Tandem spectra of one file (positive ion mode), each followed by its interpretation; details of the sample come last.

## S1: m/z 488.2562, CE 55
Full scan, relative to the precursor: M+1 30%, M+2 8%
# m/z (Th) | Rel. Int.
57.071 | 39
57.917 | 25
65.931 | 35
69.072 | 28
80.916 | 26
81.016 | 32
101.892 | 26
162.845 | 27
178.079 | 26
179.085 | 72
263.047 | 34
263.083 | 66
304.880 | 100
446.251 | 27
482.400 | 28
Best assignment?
Ion formula C29H39KNO3+; adduct and structure open. This ion alone may not settle the call. Some main peaks are unassigned, so the spectrum may be mixed. Retention 16.0 min.

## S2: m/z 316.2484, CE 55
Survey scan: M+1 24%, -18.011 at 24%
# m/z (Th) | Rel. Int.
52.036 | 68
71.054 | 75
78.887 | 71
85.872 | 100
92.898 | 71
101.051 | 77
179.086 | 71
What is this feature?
Tentative composition C17H34NO4+. Some main peaks are unassigned, so the spectrum may be mixed. Retention 16.1 min.

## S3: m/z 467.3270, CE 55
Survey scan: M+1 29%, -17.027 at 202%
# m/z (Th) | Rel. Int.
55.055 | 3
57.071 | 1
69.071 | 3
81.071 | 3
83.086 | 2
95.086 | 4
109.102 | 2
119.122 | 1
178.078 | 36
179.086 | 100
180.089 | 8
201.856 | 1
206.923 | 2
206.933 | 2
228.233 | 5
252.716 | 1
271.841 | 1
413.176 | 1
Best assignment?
C29H43N2O3+; most likely C29H39NO3 as [M+NH4]+. No structure assigned. Class: Fluorenes. This ion alone may not settle the call. Confidence 0.76. Retention 16.1 min.

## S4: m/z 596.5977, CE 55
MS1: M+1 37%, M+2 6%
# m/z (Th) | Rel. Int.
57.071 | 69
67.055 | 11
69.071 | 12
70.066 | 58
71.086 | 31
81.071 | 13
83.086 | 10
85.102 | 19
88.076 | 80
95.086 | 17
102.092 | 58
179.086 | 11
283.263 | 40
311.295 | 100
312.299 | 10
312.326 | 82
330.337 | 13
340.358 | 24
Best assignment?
Ion formula C38H78NO3+; adduct and structure open. Confidence 0.99. Retention 16.1 min.

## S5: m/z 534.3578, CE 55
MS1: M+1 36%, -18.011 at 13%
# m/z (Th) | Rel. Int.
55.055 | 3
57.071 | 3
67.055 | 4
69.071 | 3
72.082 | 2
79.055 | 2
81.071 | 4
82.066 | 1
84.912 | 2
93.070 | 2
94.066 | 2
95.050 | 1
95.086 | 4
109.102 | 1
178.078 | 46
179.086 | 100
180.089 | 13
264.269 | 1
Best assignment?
Tentative composition C34H48NO4+. Confidence 0.51. Retention 16.1 min.

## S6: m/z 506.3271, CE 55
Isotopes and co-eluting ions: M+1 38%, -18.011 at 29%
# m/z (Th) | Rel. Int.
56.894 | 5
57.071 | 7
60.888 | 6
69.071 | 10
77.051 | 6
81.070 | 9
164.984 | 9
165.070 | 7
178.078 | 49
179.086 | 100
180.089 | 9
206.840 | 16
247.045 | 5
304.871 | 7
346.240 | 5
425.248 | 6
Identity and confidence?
Tentative composition C32H44NO4+. Class: Fluorenes. Confidence 0.76. Retention 16.1 min.

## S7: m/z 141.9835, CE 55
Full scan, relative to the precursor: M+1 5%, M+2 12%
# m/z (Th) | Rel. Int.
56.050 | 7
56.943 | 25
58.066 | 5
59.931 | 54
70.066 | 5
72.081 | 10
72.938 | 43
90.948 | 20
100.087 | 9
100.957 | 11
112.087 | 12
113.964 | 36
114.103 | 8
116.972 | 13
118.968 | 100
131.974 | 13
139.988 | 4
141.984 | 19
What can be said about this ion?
Reads as inorganic or metal-containing ion. Confidence 0.80. Retention 16.1 min.

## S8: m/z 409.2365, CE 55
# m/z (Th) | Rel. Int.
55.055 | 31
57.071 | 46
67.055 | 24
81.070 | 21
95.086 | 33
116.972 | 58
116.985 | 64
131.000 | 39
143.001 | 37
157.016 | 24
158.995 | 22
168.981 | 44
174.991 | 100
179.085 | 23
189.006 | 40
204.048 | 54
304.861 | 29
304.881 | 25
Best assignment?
Low-mass fragments fit 95.086 C7H11+, 81.070 C6H9+. Retention 16.2 min.

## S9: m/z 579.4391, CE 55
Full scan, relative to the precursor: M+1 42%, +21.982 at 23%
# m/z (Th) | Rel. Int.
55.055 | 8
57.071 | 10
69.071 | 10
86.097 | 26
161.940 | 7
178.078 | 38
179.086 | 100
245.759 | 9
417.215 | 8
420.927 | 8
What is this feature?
Low-mass fragments fit 86.097 C5H12N+, 69.071 C5H9+. Commonly read as 86.097 (leucine or isoleucine immonium), though other structures fit. Retention 16.2 min.

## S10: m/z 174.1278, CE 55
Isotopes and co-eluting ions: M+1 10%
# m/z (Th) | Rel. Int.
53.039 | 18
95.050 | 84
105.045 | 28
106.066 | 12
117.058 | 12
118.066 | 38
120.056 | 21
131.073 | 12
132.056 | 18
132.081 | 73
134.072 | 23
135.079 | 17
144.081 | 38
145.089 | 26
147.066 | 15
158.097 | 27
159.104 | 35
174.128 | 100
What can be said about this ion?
Mass differences fit C3H6 to 132.081, C4H8 to 118.066, C5H8 to 106.066. Fragments: 144.081 C10H10N+, 132.081 C9H10N+, 118.066 C8H8N+. C12H16N+; most likely C12H15N as [M+H]+. No structure assigned. Confidence 0.80. Retention 16.2 min.
Chance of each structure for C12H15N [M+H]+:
  2,2,4-Trimethyl-1,2-dihydroquinoline, CC1=CC(C)(C)Nc2ccccc21, p=35%
  1,3,3-trimethyl-2-methylideneindole, C=C1N(C)c2ccccc2C1(C)C, p=4%
  1'-ethyl-1',2'-dihydrospiro[cyclopropane-1,3'-indole], CCN1CC2(CC2)c2ccccc21, p=3%
  not listed, p=58%

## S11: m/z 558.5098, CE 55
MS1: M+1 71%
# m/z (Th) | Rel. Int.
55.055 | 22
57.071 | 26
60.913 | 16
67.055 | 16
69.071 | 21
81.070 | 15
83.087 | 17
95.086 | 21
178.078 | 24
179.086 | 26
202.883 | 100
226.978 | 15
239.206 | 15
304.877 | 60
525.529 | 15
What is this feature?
Low-mass fragments fit 95.086 C7H11+, 81.070 C6H9+, 69.071 C5H9+, 67.055 C5H7+. Retention 16.2 min.

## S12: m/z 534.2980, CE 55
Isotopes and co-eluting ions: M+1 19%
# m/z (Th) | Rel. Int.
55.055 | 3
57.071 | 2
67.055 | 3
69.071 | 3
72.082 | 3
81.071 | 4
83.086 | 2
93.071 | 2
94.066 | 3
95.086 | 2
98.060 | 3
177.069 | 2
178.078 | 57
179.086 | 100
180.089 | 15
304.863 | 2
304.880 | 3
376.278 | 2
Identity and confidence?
C31H45KNO4+; most likely C31H45NO4 as [M+K]+. No structure assigned. This ion alone may not settle the call. Confidence 0.81. Retention 16.3 min.

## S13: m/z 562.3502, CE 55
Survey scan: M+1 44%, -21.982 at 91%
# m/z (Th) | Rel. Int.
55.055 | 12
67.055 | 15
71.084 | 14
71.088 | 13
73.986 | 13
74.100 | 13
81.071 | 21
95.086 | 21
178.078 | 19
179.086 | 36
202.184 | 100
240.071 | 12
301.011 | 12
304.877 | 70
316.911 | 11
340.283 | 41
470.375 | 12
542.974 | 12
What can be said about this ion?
Low-mass fragments fit 95.086 C7H11+, 81.071 C6H9+, 55.055 C4H7+. Retention 16.3 min.

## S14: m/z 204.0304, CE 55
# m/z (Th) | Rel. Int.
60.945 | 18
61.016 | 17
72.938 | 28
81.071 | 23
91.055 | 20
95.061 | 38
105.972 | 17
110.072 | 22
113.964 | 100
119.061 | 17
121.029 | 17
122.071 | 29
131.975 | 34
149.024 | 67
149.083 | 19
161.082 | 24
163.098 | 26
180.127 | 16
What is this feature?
No annotation. The spectrum may be mixed. Retention 16.4 min.

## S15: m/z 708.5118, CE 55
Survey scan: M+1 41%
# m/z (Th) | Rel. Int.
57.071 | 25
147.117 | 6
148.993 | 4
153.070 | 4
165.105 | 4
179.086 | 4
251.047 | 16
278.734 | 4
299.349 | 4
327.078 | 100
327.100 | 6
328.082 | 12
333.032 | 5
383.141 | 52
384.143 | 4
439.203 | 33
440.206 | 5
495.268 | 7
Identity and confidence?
Tentative composition C44H71NO4P+. Retention 16.4 min.

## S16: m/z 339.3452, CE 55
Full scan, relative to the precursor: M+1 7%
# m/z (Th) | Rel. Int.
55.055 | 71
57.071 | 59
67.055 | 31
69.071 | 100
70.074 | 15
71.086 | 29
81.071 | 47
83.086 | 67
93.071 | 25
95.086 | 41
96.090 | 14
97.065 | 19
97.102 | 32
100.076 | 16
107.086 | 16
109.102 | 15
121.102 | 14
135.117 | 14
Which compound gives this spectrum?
Low-mass fragments fit 97.102 C7H13+, 95.086 C7H11+, 93.071 C7H9+, 83.086 C6H11+, 81.071 C6H9+, 71.086 C5H11+, 69.071 C5H9+, 67.055 C5H7+. Retention 16.4 min.

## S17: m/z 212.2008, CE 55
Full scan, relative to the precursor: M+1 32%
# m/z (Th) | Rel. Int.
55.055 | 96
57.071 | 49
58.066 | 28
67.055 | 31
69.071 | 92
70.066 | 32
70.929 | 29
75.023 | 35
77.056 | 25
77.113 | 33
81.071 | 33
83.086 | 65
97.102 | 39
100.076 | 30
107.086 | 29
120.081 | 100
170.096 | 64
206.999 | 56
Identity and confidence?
Ion formula C13H26NO+; adduct and structure open. Confidence 0.92. Retention 16.4 min.
Chance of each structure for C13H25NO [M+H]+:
  N-Ethyl-4-menthane-3-carboxamide, CCNC(=O)C1CC(C)CCC1C(C)C, p=13%
  not listed, p=87%

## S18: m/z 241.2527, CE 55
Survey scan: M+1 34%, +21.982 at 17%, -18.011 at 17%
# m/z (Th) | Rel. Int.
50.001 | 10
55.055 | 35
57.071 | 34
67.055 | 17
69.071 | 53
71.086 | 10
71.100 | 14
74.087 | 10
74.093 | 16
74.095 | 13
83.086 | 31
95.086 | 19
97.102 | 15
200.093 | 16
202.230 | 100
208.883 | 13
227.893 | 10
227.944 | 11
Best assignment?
C16H33O+; most likely C16H32O as [M+H]+. No structure assigned. This scan alone may not settle the call. Confidence 0.77. Retention 16.4 min.

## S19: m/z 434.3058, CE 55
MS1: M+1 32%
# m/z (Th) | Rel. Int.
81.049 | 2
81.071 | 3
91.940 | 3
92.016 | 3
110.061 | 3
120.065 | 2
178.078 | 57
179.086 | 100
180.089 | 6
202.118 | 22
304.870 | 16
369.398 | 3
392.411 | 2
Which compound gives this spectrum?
Tentative composition C29H40NO2+. This ion alone may not settle the call. Confidence 0.88. Retention 16.5 min.

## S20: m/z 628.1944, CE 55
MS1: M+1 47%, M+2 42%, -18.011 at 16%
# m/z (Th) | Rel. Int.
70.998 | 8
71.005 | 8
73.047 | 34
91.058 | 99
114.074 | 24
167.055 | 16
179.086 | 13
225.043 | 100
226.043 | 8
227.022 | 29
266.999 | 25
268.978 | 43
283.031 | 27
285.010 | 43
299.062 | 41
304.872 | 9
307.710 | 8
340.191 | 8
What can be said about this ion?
Reads as siloxane background ion. Confidence 0.95. Retention 16.5 min.

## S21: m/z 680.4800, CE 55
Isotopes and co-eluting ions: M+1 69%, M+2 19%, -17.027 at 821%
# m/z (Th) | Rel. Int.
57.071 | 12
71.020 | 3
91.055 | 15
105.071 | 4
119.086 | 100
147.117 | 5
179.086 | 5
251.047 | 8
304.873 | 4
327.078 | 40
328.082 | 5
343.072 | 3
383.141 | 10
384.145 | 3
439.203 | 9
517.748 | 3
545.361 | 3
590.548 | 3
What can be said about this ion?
C42H67NO4P+; most likely C42H63O4P as [M+NH4]+. No structure assigned. Class: Organic phosphoric acids and derivatives. Confidence 0.77. Retention 16.5 min.
Chance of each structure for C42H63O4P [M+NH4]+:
  Tris(2,4-di-tert-butylphenyl)phosphate, CC(C)(C)c1ccc(OP(=O)(Oc2ccc(C(C)(C)C)cc2C(C)(C)C)Oc2ccc(C(C)(C)C)cc2C(C)(C)C)c(C(C)(C)C)c1, p=24%
  tris[2-(2,4,4-trimethylpentan-2-yl)phenyl] phosphate, CC(C)(C)CC(C)(C)c1ccccc1OP(=O)(Oc1ccccc1C(C)(C)CC(C)(C)C)Oc1ccccc1C(C)(C)CC(C)(C)C, p=4%
  tris[4-(2,4,4-trimethylpentan-2-yl)phenyl] phosphate, CC(C)(C)CC(C)(C)c1ccc(OP(=O)(Oc2ccc(C(C)(C)CC(C)(C)C)cc2)Oc2ccc(C(C)(C)CC(C)(C)C)cc2)cc1, p=3%
  not listed, p=69%

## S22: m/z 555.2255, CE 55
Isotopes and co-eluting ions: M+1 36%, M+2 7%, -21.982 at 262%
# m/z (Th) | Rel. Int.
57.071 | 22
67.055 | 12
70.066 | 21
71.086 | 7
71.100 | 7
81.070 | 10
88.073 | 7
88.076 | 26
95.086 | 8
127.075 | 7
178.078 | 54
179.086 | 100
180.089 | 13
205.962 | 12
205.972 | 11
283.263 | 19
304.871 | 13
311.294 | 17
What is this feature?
C34H32N2NaO4+; most likely C34H32N2O4 as [M+Na]+. No structure assigned. This ion alone may not settle the call. Confidence 0.87. Retention 16.5 min.

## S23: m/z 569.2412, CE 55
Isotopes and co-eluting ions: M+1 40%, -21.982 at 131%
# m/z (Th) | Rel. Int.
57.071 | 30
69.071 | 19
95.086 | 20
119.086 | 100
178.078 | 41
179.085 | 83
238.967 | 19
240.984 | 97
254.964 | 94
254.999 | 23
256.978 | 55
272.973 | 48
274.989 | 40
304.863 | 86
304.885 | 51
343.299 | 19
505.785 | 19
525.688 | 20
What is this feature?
Tentative composition C35H34N2NaO4+. This ion alone may not settle the call. Some main peaks are unassigned, so the spectrum may be mixed. Retention 16.5 min.

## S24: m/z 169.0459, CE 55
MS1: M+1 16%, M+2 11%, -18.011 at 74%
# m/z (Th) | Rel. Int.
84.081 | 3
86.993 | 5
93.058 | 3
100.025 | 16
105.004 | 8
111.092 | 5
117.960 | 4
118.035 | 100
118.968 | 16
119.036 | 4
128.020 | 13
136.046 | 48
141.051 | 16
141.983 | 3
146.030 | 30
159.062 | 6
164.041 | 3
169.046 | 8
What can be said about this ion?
Probably not a sample metabolite as such: magnesium adduct ion, MgC5H9N2O3+. Confidence 0.82. Retention 16.6 min.

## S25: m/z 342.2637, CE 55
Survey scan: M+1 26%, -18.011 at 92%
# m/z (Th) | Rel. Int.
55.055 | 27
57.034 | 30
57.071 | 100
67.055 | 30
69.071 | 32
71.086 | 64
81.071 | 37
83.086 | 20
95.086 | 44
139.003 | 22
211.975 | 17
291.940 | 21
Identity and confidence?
Low-mass fragments fit 95.086 C7H11+, 81.071 C6H9+, 71.086 C5H11+, 67.055 C5H7+. Retention 16.6 min.

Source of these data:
Organism or sample type: Bacteroides fragilis
MS platform: Thermo Q-Exactive HF
Treatment: 13C-labelled inulin tracer
Method: Fmoc-derivatization-LC-HRMS
Time: 24 h
Material: microbial cells
Strain: ATCC 25285
Title: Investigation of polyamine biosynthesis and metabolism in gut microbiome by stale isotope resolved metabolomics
